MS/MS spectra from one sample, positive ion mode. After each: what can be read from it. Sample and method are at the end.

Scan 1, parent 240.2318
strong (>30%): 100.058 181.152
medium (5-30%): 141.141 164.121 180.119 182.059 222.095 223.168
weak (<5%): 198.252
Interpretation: Tentative composition C15H30NO+. This scan alone may not settle the call. Much of the strong signal is not assigned to this ion. RT = 84.9 min

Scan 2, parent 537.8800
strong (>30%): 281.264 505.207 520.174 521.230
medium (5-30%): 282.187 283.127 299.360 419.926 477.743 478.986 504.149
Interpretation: Likely inorganic or metal-containing ion. This scan alone may not settle the call. (p = 0.78). RT = 85.0 min

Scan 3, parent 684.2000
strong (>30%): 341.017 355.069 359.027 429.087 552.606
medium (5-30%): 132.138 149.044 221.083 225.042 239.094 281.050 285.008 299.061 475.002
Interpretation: Likely siloxane background ion. (p = 0.95). RT = 85.0 min

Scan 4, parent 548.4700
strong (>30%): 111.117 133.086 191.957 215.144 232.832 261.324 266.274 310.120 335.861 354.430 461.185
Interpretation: Tentative composition C34H62NO4+. This scan alone may not settle the call. RT = 85.2 min

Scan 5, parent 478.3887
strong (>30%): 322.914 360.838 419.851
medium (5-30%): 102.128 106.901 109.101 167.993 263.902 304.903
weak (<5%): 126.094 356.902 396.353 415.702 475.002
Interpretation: Tentative composition C29H52NO4+. This scan alone may not settle the call. Much of the strong signal is not assigned to this ion. RT = 85.2 min

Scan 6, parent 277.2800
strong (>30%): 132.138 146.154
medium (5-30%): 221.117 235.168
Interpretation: Unknown. RT = 85.4 min

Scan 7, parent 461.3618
strong (>30%): 149.023 [C8H5O3+]
medium (5-30%): 109.101 [C8H13+] 110.919 123.041 123.116 [C9H15+] 181.084 [C10H13O3+] 255.120 269.135 329.156 461.358 [C29H49O4+ precursor]
weak (<5%): 97.103 413.411 443.360 456.827
Interpretation: Tentatively 1-O-decyl 2-O-(9-methyldecyl) benzene-1,2-dicarboxylate, CCCCCCCCCCOC(=O)c1ccccc1C(=O)OCCCCCCCCC(C)C or a related isomer (C29H48O4, [M+H]+). This scan alone may not settle the call. (p = 0.51). RT = 85.5 min.
Chance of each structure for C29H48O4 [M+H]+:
1-O-decyl 2-O-undecyl benzene-1,2-dicarboxylate, CCCCCCCCCCCOC(=O)c1ccccc1C(=O)OCCCCCCCCCC, p=0.22
CCCCCCCCCCCCCCOC(=O)c1ccccc1C(=O)OC(C(C)C)C(C)C, p=0.04
2-O-heptan-2-yl 1-O-tetradecyl benzene-1,2-dicarboxylate, CCCCCCCCCCCCCCOC(=O)c1ccccc1C(=O)OC(C)CCCCC, p=0.03
1-O-decyl 2-O-(9-methyldecyl) benzene-1,2-dicarboxylate, CCCCCCCCCCOC(=O)c1ccccc1C(=O)OCCCCCCCCC(C)C, p=0.03
not listed, p=0.68

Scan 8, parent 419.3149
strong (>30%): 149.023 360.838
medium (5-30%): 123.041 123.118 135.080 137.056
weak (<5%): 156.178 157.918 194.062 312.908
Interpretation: C26H43O4+; most likely C26H42O4 as [M+H]+. No structure assigned. RT = 85.6 min

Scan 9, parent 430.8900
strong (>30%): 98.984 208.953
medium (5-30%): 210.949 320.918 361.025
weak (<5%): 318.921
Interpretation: Likely inorganic or metal-containing ion. (p = 0.80). RT = 85.9 min

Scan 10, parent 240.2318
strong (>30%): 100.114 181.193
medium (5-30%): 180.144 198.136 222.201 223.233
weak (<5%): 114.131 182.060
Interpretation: Tentative composition C15H30NO+. This scan alone may not settle the call. Much of the strong signal is not assigned to this ion. RT = 86.1 min

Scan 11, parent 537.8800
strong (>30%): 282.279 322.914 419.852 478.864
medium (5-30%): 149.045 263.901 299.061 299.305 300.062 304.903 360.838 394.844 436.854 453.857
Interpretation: Likely inorganic or metal-containing ion. (p = 0.80). RT = 86.1 min

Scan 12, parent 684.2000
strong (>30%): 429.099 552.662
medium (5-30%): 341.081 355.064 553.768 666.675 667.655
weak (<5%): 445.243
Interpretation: Likely siloxane background ion. This scan alone may not settle the call. (p = 0.93). RT = 86.2 min

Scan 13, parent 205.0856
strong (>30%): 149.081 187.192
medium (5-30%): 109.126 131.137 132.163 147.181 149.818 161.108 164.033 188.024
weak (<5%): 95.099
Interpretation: Tentative composition C12H13O3+. This scan alone may not settle the call. Much of the strong signal is not assigned to this ion. RT = 86.2 min

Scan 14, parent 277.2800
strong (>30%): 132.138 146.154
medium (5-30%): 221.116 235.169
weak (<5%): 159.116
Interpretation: Not annotated. RT = 86.5 min

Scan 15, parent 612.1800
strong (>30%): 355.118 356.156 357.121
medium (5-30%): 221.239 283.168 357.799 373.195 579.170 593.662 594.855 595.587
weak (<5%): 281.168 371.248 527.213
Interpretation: Likely siloxane background ion. This scan alone may not settle the call. (p = 0.93). RT = 86.6 min

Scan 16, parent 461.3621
strong (>30%): 149.023 [C8H5O3+]
medium (5-30%): 109.101 [C8H13+] 123.041 129.828 181.084 [C10H13O3+] 195.099 237.145 243.202 253.139 255.119 269.135 341.952 369.918
weak (<5%): 229.035
Interpretation: C29H49O4+; most likely C29H48O4 as [M+H]+. No structure assigned. This scan alone may not settle the call. (p = 0.86). RT = 86.6 min.
Chance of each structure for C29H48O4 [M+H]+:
1-O-decyl 2-O-undecyl benzene-1,2-dicarboxylate, CCCCCCCCCCCOC(=O)c1ccccc1C(=O)OCCCCCCCCCC, p=0.13
2-henicosoxycarbonylbenzoic acid, CCCCCCCCCCCCCCCCCCCCCOC(=O)c1ccccc1C(=O)O, p=0.08
not listed, p=0.79

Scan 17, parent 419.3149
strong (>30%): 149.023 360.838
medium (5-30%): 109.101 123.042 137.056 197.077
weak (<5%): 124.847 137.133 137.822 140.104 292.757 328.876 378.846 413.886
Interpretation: Tentative composition C26H43O4+. This scan alone may not settle the call. RT = 86.7 min

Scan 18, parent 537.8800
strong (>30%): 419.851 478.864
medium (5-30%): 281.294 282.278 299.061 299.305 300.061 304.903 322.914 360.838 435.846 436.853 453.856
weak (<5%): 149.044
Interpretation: Likely inorganic or metal-containing ion. (p = 0.80). RT = 87.2 min

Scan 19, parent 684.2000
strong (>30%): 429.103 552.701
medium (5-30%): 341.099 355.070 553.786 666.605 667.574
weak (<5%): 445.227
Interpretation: Likely siloxane background ion. This scan alone may not settle the call. (p = 0.93). RT = 87.3 min

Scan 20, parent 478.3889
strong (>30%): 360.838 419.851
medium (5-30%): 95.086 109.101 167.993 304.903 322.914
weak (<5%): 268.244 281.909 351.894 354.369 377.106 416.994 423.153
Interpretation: Tentative composition C29H52NO4+. This scan alone may not settle the call. Much of the strong signal is not assigned to this ion. RT = 87.5 min

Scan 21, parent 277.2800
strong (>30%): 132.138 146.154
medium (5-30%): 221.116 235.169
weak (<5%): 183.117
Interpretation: Not annotated. RT = 87.7 min

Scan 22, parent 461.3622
strong (>30%): 149.023 [C8H5O3+]
medium (5-30%): 95.086 [C7H11+] 109.101 [C8H13+] 123.041 195.097 197.077 255.119 269.139 329.161 461.364 [C29H49O4+ precursor]
weak (<5%): 122.162 223.084 253.136 271.111
Interpretation: C29H49O4+; most likely C29H48O4 as [M+H]+. No structure assigned. This scan alone may not settle the call. (p = 0.72). RT = 87.8 min.
Chance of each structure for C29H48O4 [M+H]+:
1-O-decyl 2-O-undecyl benzene-1,2-dicarboxylate, CCCCCCCCCCCOC(=O)c1ccccc1C(=O)OCCCCCCCCCC, p=0.14
2-henicosoxycarbonylbenzoic acid, CCCCCCCCCCCCCCCCCCCCCOC(=O)c1ccccc1C(=O)O, p=0.05
not listed, p=0.81

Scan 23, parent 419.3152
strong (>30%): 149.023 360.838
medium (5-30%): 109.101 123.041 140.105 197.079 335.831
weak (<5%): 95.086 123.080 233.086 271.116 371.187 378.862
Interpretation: C26H43O4+; most likely C26H42O4 as [M+H]+. No structure assigned. Much of the strong signal is not assigned to this ion. RT = 87.8 min

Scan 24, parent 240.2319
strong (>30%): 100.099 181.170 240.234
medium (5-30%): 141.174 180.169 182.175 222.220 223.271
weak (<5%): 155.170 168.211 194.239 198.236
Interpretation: Tentative composition C15H30NO+. This scan alone may not settle the call. Much of the strong signal is not assigned to this ion. RT = 88.3 min

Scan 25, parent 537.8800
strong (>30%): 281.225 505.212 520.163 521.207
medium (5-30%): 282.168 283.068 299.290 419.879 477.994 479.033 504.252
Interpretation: Likely inorganic or metal-containing ion. This scan alone may not settle the call. (p = 0.78). RT = 88.4 min

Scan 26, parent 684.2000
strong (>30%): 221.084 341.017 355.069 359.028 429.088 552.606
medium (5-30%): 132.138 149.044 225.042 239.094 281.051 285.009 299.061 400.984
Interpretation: Likely siloxane background ion. (p = 0.95). RT = 88.4 min

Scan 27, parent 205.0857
strong (>30%): 149.060 [C9H9O2+ (loss of C3H4O)] 163.208
medium (5-30%): 135.148 146.963 187.080 188.144
weak (<5%): 138.987 164.052
Interpretation: Tentative composition C12H13O3+. (p = 0.86). RT = 88.4 min.
Chance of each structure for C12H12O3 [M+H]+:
O=C1CCCc2cc3c(cc21)OCCO3, p=0.14
O=C1CCC2CCOc3ccc(O)c1c32, p=0.03
not listed, p=0.83

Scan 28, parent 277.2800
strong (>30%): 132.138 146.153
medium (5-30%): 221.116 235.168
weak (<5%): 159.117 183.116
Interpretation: Unknown. RT = 88.8 min

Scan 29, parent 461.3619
strong (>30%): 149.023 [C8H5O3+]
medium (5-30%): 95.086 [C7H11+] 106.901 123.116 [C9H15+] 141.827 183.061 195.098 197.078 255.119 258.056 269.135 329.157 387.168 461.363 [C29H49O4+ precursor]
Interpretation: C29H49O4+; most likely C29H48O4 as [M+H]+. No structure assigned. This scan alone may not settle the call. (p = 0.86). RT = 88.9 min.
Chance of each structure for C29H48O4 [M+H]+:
1-O-decyl 2-O-undecyl benzene-1,2-dicarboxylate, CCCCCCCCCCCOC(=O)c1ccccc1C(=O)OCCCCCCCCCC, p=0.20
CCCCCCCCCCCCCCOC(=O)c1ccccc1C(=O)OC(C(C)C)C(C)C, p=0.03
2-O-heptan-2-yl 1-O-tetradecyl benzene-1,2-dicarboxylate, CCCCCCCCCCCCCCOC(=O)c1ccccc1C(=O)OC(C)CCCCC, p=0.03
not listed, p=0.74

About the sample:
Species: Homo sapiens
Acquired on: LTQ Orbitrap Velos
Study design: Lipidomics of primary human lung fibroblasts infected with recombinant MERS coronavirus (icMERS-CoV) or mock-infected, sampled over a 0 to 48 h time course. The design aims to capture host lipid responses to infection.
Run details: time: 12 h; material: primary lung fibroblasts; treatment: mock infection (control); method: lipidomics LC-MS/MS, HSST3 column, positive mode
Dataset: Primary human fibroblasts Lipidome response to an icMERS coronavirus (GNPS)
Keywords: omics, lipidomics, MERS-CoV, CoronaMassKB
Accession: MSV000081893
